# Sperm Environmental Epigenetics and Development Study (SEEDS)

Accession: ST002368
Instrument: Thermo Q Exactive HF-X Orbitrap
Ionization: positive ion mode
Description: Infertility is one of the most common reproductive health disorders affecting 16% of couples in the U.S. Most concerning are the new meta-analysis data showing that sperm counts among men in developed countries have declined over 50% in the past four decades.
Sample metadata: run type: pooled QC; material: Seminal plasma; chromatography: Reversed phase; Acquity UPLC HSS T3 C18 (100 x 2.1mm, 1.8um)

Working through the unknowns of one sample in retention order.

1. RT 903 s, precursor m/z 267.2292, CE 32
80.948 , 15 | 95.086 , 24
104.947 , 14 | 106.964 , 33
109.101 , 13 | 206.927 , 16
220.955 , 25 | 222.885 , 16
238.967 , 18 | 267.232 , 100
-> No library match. No confident formula. The spectrum may be mixed.

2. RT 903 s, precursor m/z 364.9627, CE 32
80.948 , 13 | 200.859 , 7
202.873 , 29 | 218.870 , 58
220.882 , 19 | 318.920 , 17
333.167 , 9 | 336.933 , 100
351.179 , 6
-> Likely inorganic or metal-containing ion.

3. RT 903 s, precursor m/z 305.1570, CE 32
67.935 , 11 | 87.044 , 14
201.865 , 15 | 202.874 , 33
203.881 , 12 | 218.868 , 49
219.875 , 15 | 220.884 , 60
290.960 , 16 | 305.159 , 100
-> Best ion formula, uncertain: C18H25O2S+. A better scan would help confirm this. Some main peaks are unassigned, so the spectrum may be mixed. The spectrum may be mixed.

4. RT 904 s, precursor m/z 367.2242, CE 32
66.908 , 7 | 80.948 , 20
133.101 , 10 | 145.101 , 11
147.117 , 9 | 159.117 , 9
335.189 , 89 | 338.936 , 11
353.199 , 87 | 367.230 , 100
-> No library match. No confident formula. Fragments with one fitting formula: 159.117 C12H15+, 147.117 C11H15+, 145.101 C11H13+, 133.101 C10H13+. The spectrum may be mixed.

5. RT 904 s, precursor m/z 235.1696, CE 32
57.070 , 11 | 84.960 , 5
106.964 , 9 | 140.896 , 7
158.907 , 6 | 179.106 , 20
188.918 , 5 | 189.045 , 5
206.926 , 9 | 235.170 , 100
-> Composition C15H23O2+; not identified further. The spectrum may be mixed.

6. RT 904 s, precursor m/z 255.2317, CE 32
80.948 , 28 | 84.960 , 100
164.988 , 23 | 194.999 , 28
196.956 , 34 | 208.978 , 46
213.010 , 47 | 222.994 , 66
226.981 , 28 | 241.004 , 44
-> Best ion formula, uncertain: C16H31O2+. The call may need more than this one scan. Some main peaks are unassigned, so the spectrum may be mixed. The spectrum may be mixed.

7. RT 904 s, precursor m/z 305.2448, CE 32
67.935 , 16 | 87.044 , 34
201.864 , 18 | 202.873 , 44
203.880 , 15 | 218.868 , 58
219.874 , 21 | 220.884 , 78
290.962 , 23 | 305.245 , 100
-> Composition C18H34NaO2+; not identified further. Another ion of the same compound would help confirm this. Some main peaks are unassigned, so the spectrum may be mixed. The spectrum may be mixed.

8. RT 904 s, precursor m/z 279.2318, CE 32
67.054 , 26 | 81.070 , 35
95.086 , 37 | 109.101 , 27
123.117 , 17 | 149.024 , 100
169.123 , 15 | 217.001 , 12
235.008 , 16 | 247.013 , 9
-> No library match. No confident formula. Fragments with one fitting formula: 169.123 C10H17O2+, 123.117 C9H15+, 109.101 C8H13+, 95.086 C7H11+, 81.070 C6H9+, 67.054 C5H7+. The spectrum may be mixed.

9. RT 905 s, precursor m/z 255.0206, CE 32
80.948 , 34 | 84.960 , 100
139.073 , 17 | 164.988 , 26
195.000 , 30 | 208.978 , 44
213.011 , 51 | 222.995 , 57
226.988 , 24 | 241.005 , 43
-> Probably not a sample metabolite as such: calcium adduct ion, CaC6H15O6S+. The spectrum may be mixed.

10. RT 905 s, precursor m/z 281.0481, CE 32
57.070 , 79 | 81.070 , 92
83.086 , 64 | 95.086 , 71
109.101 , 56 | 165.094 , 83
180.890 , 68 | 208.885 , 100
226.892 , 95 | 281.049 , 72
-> Likely inorganic or metal-containing ion. A better scan would help confirm this. The spectrum may be mixed.

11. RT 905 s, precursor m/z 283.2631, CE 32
57.070 , 50 "C4H9+" | 69.070 , 38 "C5H9+"
81.070 , 60 "C6H9+" | 83.085 , 41 "C6H11+"
84.960 , 76 | 95.086 , 100 "C7H11+"
109.101 , 59 "C8H13+" | 121.102 , 42 "C9H13+"
135.116 , 45 "C10H15+" | 247.243 , 37 "C18H31+ loss of 2 H2O"
-> Ion C18H35O2+, likely [M+H]+ of C18H34O2; structure open. The spectrum may be mixed.

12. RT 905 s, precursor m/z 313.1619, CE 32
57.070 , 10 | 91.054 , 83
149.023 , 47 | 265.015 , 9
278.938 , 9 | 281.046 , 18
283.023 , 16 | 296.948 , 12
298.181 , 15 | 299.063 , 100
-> Likely siloxane background ion. The spectrum may be mixed.

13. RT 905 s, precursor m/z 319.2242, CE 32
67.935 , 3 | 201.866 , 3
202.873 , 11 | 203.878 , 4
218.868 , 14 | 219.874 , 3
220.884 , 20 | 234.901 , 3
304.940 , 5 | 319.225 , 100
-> Composition C18H32NaO3+; not identified further. Another ion of the same compound would help confirm this.

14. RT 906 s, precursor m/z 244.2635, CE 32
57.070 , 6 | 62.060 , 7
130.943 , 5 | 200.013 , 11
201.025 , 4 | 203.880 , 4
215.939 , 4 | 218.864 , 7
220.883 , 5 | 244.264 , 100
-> Ion C15H34NO+, likely [M+H]+ of C15H33NO; structure open.

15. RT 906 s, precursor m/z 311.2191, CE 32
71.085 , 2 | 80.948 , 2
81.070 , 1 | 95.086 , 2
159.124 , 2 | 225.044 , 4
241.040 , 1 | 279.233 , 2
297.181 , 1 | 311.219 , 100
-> Best ion formula, uncertain: C16H32NaO4+. A better scan would help confirm this.

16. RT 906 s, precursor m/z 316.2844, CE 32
57.070 , 25 "C4H9+" | 70.065 , 21 "C4H8N+"
71.085 , 18 "C5H11+" | 74.060 , 6 "C3H8NO+"
85.101 , 12 "C6H13+" | 88.076 , 61 "C4H10NO+"
102.091 , 8 "C5H12NO+" | 106.086 , 100 "C4H12NO2+"
134.081 , 8 "C5H12NO3+" | 298.312 , 18
-> Ion C18H38NO3+, likely [M+H]+ of C18H37NO3; structure open. The spectrum may be mixed.
Possible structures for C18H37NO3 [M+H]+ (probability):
- N,N-bis(2-hydroxyethyl)tetradecanamide, CCCCCCCCCCCCCC(=O)N(CCO)CCO (25%)
- other (75%)

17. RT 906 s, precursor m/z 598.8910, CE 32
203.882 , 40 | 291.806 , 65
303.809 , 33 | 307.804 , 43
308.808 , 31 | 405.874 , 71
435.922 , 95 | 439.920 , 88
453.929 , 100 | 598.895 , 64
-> Likely inorganic or metal-containing ion.

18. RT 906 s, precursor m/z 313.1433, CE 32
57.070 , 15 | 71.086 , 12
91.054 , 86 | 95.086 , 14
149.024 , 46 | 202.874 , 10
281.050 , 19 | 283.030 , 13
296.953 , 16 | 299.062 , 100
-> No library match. No confident formula. Fragments with one fitting formula: 95.086 C7H11+, 91.054 C7H7+, 71.086 C5H11+, 57.070 C4H9+. The spectrum may be mixed.

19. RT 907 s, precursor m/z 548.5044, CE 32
80.948 , 8 | 107.049 , 100 "C7H7O+"
148.846 , 7 | 149.060 , 71 "C9H9O2+"
167.072 , 25 | 202.885 , 7
219.177 , 8 | 419.354 , 19
-> [M+NH4]+ of C35H62O3; probably Irganox 1076, CCCCCCCCCCCCCCCCCCOC(=O)CCc1cc(C(C)(C)C)c(O)c(C(C)(C)C)c1 or a near isomer. Likely class: Fatty Acyls.
Possible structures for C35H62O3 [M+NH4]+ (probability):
- Irganox 1076, CCCCCCCCCCCCCCCCCCOC(=O)CCc1cc(C(C)(C)C)c(O)c(C(C)(C)C)c1 (80%)
- other (20%)

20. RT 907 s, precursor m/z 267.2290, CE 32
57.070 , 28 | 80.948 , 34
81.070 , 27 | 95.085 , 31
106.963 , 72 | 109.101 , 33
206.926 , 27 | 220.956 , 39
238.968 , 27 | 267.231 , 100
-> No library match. No confident formula. Fragments with one fitting formula: 57.070 C4H9+. The spectrum may be mixed.

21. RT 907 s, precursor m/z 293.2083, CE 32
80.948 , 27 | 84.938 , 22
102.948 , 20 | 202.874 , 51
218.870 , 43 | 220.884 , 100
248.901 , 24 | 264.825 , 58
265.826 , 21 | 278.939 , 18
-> Likely inorganic or metal-containing ion.

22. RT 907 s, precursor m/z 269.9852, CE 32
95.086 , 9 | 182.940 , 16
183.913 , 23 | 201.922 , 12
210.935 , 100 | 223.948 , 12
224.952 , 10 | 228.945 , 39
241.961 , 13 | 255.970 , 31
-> Likely inorganic or metal-containing ion.

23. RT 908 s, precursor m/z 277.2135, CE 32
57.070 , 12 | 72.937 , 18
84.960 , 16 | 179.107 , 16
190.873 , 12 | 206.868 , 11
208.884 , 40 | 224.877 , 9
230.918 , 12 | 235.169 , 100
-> Composition C16H30NaO2+; not identified further. Another ion of the same compound would help confirm this. The spectrum may be mixed.

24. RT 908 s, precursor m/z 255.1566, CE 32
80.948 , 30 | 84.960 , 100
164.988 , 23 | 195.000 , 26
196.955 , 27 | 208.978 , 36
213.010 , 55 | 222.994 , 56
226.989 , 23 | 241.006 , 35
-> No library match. No confident formula. The spectrum may be mixed.

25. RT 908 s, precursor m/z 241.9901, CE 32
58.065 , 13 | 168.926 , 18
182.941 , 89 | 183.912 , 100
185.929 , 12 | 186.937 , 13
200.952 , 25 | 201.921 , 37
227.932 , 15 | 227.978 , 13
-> Likely inorganic or metal-containing ion.

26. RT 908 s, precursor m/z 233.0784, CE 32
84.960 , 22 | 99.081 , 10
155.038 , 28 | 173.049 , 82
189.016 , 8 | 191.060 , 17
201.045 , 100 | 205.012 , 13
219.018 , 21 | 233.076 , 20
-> Best ion formula, uncertain: C11H14NaO4+. The call may need more than this one scan. Some main peaks are unassigned, so the spectrum may be mixed. The spectrum may be mixed.

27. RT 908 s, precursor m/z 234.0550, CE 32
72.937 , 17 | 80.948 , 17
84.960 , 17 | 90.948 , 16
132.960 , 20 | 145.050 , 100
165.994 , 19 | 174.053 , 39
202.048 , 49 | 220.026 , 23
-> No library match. No confident formula. Fragments with one fitting formula: 145.050 C6H9O4+.

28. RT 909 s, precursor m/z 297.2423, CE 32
69.070 , 28 "C5H9+" | 81.070 , 34 "C6H9+"
95.085 , 36 "C7H11+" | 135.117 , 31 "C10H15+"
153.128 , 59 "C10H17O+" | 183.138 , 43 "C11H19O2+"
253.864 , 36 | 279.231 , 77
281.050 , 52 | 283.031 , 100
-> Best ion formula, uncertain: C18H33O3+.

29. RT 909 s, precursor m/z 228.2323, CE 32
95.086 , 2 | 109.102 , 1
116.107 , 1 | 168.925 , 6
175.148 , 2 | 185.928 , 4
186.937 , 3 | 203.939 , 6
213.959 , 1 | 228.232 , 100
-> Composition C14H30NO+; not identified further. A better scan would help confirm this. The spectrum may be mixed.

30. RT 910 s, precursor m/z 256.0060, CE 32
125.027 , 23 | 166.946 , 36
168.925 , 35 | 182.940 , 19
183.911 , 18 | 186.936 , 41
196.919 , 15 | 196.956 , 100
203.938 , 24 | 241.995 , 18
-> Likely inorganic or metal-containing ion.

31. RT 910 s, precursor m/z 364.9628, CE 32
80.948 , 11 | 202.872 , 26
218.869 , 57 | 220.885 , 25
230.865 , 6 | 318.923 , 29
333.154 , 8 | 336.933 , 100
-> Likely inorganic or metal-containing ion.

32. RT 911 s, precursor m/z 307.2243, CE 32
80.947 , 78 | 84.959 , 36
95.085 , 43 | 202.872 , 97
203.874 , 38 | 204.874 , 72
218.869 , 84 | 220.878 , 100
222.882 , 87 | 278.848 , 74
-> Best ion formula, uncertain: C17H32NaO3+. Another ion of the same compound would help confirm this. The spectrum may be mixed.

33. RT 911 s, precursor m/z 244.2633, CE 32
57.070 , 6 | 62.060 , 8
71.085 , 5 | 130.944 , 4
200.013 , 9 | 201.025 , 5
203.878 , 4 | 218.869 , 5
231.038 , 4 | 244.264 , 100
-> Ion C15H34NO+, likely [M+H]+ of C15H33NO; structure open.

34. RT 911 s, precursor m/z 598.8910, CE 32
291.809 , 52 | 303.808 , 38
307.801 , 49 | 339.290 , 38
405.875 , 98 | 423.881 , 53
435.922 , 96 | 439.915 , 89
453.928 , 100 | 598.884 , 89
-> Likely inorganic or metal-containing ion.
